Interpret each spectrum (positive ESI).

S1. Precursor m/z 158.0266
(72.9374, 3), (112.0211, 27) <C5H6NS+ (CH2O2 lost)>, (113.0291, 100), (114.0321, 6), (125.9594, 3), (129.0649, 3), (140.0169, 11) <C6H6NOS+ (H2O lost)>, (158.0278, 51) <C6H8NO2S+ precursor>
Call: Likely Cc1ncsc1CC(=O)O (C6H7NO2S, [M+H]+). Retention time: 0.6 min.
Chance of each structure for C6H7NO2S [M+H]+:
Cc1ncsc1CC(=O)O (0.74)
something else (0.26)

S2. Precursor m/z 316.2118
(84.0812, 7) <C5H10N+>, (97.0657, 7), (99.0421, 5), (102.0910, 41) <C5H12NO+>, (105.0314, 15), (115.0401, 11), (123.1166, 9) <C9H15+>, (141.0567, 5), (144.0652, 11) <C6H10NO3+>, (149.0591, 21) <C9H9O2+>, (159.0651, 68) <C7H11O4+>, (176.0914, 33) <C7H14NO4+>, (216.1227, 100) <C10H18NO4+>, (217.1265, 11), (259.1290, 5), (316.2120, 24) <C16H30NO5+ precursor>
Call: Tentatively COC(=O)CCC(=O)OCCN1C(C)(C)CC(O)CC1(C)C (C16H29NO5, [M+H]+). Retention time: 1.5 min.
Chance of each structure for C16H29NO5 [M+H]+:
COC(=O)CCC(=O)OCCN1C(C)(C)CC(O)CC1(C)C (0.52)
C=C(CC(=O)OC)OOCCN1C(C)(C)CC(O)CC1(C)C (0.06)
COC(=O)CCC(=O)OCCN1C(C)(C)CCC(O)C1(C)C (0.03)
something else (0.39)

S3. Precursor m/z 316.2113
(81.0710, 9), (85.0630, 11), (95.0860, 6) <C7H11+>, (97.0628, 5), (99.0437, 21) <C5H7O2+>, (102.0891, 22), (105.0338, 20) <C7H5O+>, (115.0385, 23) <C5H7O3+>, (123.0789, 5), (123.1138, 9), (126.0556, 10) <C6H8NO2+>, (149.0589, 46) <C9H9O2+>, (150.0593, 5), (159.0641, 59) <C7H11O4+>, (176.0909, 13) <C7H14NO4+>, (179.1054, 5), (216.1230, 100) <C10H18NO4+>, (316.2111, 23) <C16H30NO5+ precursor>
Call: Tentatively COC(=O)CCC(=O)OCCN1C(C)(C)CC(O)CC1(C)C or a related isomer (C16H29NO5, [M+H]+). Retention time: 1.5 min.
Chance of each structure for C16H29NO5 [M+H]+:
COC(=O)CCC(=O)OCCN1C(C)(C)CC(O)CC1(C)C (0.41)
C=C(CC(=O)OC)OOCCN1C(C)(C)CC(O)CC1(C)C (0.07)
COC(=O)CCC(=O)OCCN1C(C)(C)CCC(O)C1(C)C (0.05)
something else (0.47)

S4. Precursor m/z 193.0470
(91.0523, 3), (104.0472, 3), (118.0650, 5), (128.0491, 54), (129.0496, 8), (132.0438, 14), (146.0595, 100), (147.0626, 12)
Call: Best ion formula, uncertain: C8H10NaO4+. This ion alone may not settle the call. Much of the strong signal is not assigned to this ion. Retention time: 2.5 min.

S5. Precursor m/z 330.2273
(81.0701, 15) <C6H9+>, (84.0817, 11), (101.0237, 11) <C4H5O3+>, (102.0909, 100) <C5H12NO+>, (103.0937, 3), (116.1068, 37) <C6H14NO+>, (117.1131, 3), (121.1054, 2), (123.1161, 46) <C9H15+>, (124.1204, 6), (128.1085, 10), (129.0552, 9) <C6H9O3+>, (142.1219, 3), (149.0605, 7), (180.1026, 3), (184.1751, 3), (197.0767, 2), (330.2271, 31) <C17H32NO5+ precursor>
Call: Likely formula C17H31NO5 ([M+H]+, ion C17H32NO5+). Retention time: 2.6 min.
Chance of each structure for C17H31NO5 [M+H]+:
CCOC(=O)CCC(=O)OC1CC(C)(C)N(CCO)C(C)(C)C1 (in silico) (0.19)
something else (0.81)

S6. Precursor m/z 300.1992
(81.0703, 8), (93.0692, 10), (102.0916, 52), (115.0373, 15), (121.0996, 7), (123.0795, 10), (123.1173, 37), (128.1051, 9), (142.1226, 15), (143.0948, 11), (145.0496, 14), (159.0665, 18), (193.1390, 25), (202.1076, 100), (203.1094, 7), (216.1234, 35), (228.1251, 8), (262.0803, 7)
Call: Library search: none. No formula scored well. Small ions: 142.1226 C8H16NO+, 102.0916 C5H12NO+, 93.0692 C7H9+, 81.0703 C6H9+. Retention time: 2.7 min.

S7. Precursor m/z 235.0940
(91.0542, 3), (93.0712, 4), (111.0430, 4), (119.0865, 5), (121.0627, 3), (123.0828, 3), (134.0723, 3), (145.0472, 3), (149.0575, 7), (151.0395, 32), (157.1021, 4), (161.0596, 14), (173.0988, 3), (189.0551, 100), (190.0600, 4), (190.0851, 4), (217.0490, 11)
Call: Best ion formula, uncertain: C11H16NaO4+. This ion alone may not settle the call. Much of the strong signal is not assigned to this ion. Retention time: 2.8 min.

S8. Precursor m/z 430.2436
(81.0704, 3), (99.0433, 5) <C5H7O2+>, (101.0226, 5) <C4H5O3+>, (102.0911, 10) <C5H12NO+>, (115.0393, 10) <C5H7O3+>, (123.1160, 16) <C9H15+>, (129.0556, 4), (159.0644, 30) <C7H11O4+>, (160.0665, 3), (173.0806, 13) <C8H13O4+>, (176.0897, 4), (216.1234, 100) <C10H18NO4+>, (217.1262, 10), (230.1394, 36), (231.1414, 4), (242.1402, 6), (256.1541, 3), (430.2443, 16) <C21H36NO8+ precursor>
Call: Likely COC(=O)CCC(=O)OCCN1C(C)(C)CC(OC(=O)CCC(=O)OC)CC1(C)C (C21H35NO8, [M+H]+). Retention time: 2.9 min.
Chance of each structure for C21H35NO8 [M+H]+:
COC(=O)CCC(=O)OCCN1C(C)(C)CC(OC(=O)CCC(=O)OC)CC1(C)C (0.76)
something else (0.24)

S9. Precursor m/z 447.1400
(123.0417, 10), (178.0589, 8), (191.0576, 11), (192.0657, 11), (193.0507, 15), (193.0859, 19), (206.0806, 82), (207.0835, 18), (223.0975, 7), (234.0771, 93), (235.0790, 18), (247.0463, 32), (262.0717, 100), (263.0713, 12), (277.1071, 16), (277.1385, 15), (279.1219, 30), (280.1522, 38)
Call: Likely Trichodermamide C, COc1ccc2cc(N(C)C(=O)C3=NOC4C(O)C=CC(O)C4(O)C3)c(=O)oc2c1OC (C21H22N2O9, [M+H]+). Retention time: 3.0 min.

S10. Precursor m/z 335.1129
(122.0356, 5), (165.0542, 78) <C9H9O3+>, (166.0570, 8), (167.0333, 5) <C8H7O4+>, (182.0209, 22) <C8H6O5+•>, (183.0245, 4), (197.0443, 100) <C9H9O5+>, (198.0459, 10), (200.0315, 5), (207.0630, 6), (252.0625, 6), (265.0712, 3), (267.0868, 22), (269.0501, 4), (283.0625, 3), (284.0721, 10), (293.1020, 4), (335.1131, 3) <C17H19O7+ precursor>
Call: Tentatively COC1=CC(=O)CC(C)C12Oc1c(O)c(OC)cc(OC)c1C2=O or a related isomer (C17H18O7, [M+H]+). Class: Benzofurans. Retention time: 3.1 min.
Chance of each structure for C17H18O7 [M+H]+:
COC1=CC(=O)CC(C)C12Oc1c(O)c(OC)cc(OC)c1C2=O (0.36)
COC1=CC(=O)CC(C)C12Oc1cc(OC)c(O)c(OC)c1C2=O (in silico) (0.04)
something else (0.60)

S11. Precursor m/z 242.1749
(79.0550, 32) <C6H7+>, (81.0695, 91) <C6H9+>, (82.0754, 5), (91.0531, 4), (97.0670, 4), (99.0824, 4), (105.0473, 5), (109.0644, 100) <C7H9O+>, (110.0650, 6), (119.0831, 4), (121.0996, 11), (123.0821, 9), (125.0606, 4), (126.0909, 14) <C7H12NO+>, (127.0947, 4), (141.0481, 12), (150.0900, 5), (163.1093, 6)
Call: Tentatively CC=CC=C(C)C(=O)NC(CO)C(C)(O)CC or a related isomer (C13H23NO3, [M+H]+). A better scan would help confirm this. Retention time: 3.1 min.
Chance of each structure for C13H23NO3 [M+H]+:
CC=CC=C(C)C(=O)NC(CO)C(C)(O)CC (0.39)
something else (0.61)

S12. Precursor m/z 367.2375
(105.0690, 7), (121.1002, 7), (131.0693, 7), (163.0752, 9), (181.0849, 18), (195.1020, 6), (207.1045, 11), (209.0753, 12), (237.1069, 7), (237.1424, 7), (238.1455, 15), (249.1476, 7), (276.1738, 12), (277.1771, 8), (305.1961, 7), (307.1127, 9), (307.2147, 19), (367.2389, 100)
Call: Best ion formula, uncertain: C23H31N2O2+. Retention time: 3.5 min.

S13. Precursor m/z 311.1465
(95.0464, 11) <C4H8NaO+>, (95.0865, 12), (103.0526, 15), (105.0336, 100) <C7H5O+>, (123.0398, 9), (123.0800, 16), (131.0850, 11) <C10H11+>, (133.0639, 11) <C9H9O+>, (137.0963, 19) <C9H13O+>, (139.0738, 10), (147.0792, 10) <C10H11O+>, (149.0943, 12) <C8H14NaO+>, (151.1124, 10) <C10H15O+>, (191.0719, 17), (205.0993, 16), (217.1227, 9) <C14H17O2+ (H7NaO4 lost)>, (233.0917, 10), (293.1170, 10)
Call: Best ion formula, uncertain: C14H24NaO6+. A better scan would help confirm this. Retention time: 3.6 min.

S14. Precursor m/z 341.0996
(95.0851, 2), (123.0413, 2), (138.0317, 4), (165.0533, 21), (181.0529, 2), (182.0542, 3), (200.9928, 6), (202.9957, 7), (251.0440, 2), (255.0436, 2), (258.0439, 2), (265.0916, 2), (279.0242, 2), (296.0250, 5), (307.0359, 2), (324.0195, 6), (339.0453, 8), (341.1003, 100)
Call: Best ion formula, uncertain: C17H18NaO6+. Retention time: 3.8 min.

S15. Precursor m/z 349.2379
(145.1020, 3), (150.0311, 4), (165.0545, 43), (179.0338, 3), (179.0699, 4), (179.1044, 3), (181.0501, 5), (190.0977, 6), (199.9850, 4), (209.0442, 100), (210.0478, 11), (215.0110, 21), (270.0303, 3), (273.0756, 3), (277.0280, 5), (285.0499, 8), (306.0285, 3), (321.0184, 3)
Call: Composition C21H33O4+; not identified further. A better scan would help confirm this. Much of the strong signal is not assigned to this ion. Retention time: 4.1 min.

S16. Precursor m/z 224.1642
(79.0535, 44) <C6H7+>, (80.0577, 7), (81.0697, 100) <C6H9+>, (82.0724, 5), (105.0472, 7), (109.0646, 76) <C7H9O+>, (111.0775, 10), (123.0781, 18), (155.9709, 7), (165.0888, 7), (191.0013, 7), (209.0105, 8)
Call: Best ion formula, uncertain: C13H22NO2+. This spectrum alone may not be enough to confirm it. Retention time: 4.1 min.

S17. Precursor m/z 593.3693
(113.0589, 3), (121.1009, 3), (147.1164, 3), (157.1008, 5) <C12H13+>, (159.1160, 3), (175.1119, 2), (253.1949, 32) <C19H25+>, (254.1987, 7), (271.2057, 100) <C19H27O+>, (272.2091, 20), (355.2634, 14) <C24H35O2+>, (356.2679, 3), (395.2937, 4) <C27H39O2+>, (413.3055, 43) <C27H41O3+>, (414.3088, 13), (431.3160, 29) <C27H43O4+>, (432.3199, 8)
Call: Tentatively CC1C2C(CC3C4CC=C5CC(O)CCC5(C)C4CCC32C)OC12CCC(C)(COC1OC(CO)C(O)C(O)C1O)O2 or a related isomer (C33H52O9, [M+H]+). Class: Steroids and steroid derivatives. Retention time: 4.1 min.

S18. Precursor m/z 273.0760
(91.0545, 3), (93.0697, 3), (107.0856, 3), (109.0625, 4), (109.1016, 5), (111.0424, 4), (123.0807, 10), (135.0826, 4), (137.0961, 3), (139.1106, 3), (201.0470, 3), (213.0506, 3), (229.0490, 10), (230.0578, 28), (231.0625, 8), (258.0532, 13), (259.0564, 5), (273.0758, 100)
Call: Likely formula C15H12O5 ([M+H]+, ion C15H13O5+). Retention time: 4.7 min.

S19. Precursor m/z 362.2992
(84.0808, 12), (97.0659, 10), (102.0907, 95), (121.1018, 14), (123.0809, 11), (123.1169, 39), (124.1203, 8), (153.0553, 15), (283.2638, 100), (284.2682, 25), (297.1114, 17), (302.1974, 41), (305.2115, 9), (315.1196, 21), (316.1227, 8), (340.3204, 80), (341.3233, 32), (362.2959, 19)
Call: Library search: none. No formula scored well. Small ions: 123.1169 C9H15+, 84.0808 C5H10N+. Retention time: 4.9 min.

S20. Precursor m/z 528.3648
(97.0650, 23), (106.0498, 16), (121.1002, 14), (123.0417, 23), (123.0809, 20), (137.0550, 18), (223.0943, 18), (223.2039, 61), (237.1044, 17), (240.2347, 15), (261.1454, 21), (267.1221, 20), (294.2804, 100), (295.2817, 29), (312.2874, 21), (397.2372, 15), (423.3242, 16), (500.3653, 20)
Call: Best ion formula, uncertain: C27H50N3O7+. A better scan would help confirm this. Retention time: 5.0 min.

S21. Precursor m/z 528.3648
(72.0794, 10), (146.0800, 11) <C6H12NO3+>, (149.1319, 9) <C11H17+>, (161.0914, 10) <C6H13N2O3+>, (187.1053, 9), (189.0869, 16) <C7H13N2O4+>, (207.0966, 14) <C7H15N2O5+>, (219.2119, 11), (237.2215, 59) <C16H29O+>, (247.1300, 13), (254.2465, 24) <C16H32NO+>, (294.2803, 100), (295.2805, 20), (322.2736, 23) <C20H36NO2+>, (405.3114, 9) <C24H41N2O3+>, (423.3224, 18) <C24H43N2O4+>, (500.3685, 12) <C26H50N3O6+ (CO lost)>, (528.3651, 13) <C27H50N3O7+ precursor>
Call: Best ion formula, uncertain: C27H50N3O7+. Retention time: 5.0 min.

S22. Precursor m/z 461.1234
(155.0483, 2), (173.0591, 4) <C11H9O2+>, (187.0387, 6) <C11H7O3+>, (201.0547, 4) <C12H9O3+>, (203.0697, 3), (217.0490, 13) <C12H9O4+>, (231.0650, 100) <C13H11O4+>, (232.0682, 16), (233.0712, 2)
Call: Best ion formula, uncertain: C26H21O8+. Retention time: 5.1 min.

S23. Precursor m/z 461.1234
(109.0653, 2), (173.0582, 3), (187.0392, 5) <C11H7O3+>, (203.0691, 2), (217.0490, 15) <C12H9O4+>, (231.0648, 100) <C13H11O4+>, (232.0689, 18), (233.0748, 3), (458.2798, 4), (459.2824, 2)
Call: Best ion formula, uncertain: C26H21O8+. Retention time: 5.1 min.

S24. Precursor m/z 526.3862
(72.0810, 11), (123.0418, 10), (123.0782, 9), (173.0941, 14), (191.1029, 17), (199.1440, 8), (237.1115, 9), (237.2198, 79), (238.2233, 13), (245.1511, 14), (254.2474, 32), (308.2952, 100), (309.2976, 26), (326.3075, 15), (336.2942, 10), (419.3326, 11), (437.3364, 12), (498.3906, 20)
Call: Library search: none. No formula scored well. Neutral losses: CO to 498.3906. Small ions: 72.0810 C4H10N+. Retention time: 5.5 min.

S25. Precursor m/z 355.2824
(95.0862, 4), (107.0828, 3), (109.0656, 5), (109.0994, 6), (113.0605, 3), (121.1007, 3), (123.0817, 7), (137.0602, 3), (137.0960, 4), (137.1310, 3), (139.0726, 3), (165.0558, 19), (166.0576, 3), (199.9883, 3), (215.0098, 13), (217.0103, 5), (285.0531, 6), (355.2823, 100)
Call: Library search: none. No formula scored well. Small ions: 137.0960 C9H13O+, 121.1007 C9H13+. Retention time: 5.6 min.

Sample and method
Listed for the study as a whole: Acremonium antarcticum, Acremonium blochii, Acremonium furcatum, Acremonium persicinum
MS platform: impact HD
Study design: Fungal isolates from a culture collection were grown on a Cheerios-based medium and profiled by LC-MS/MS for molecular networking. The runs include many fungal isolates, medium-only Cheerios controls, blanks and pooled QC.
Preparation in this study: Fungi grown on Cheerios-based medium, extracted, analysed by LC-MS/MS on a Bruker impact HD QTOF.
Method: LC-MS/MS, Bruker impact HD
Medium: Cheerios-based medium
Study: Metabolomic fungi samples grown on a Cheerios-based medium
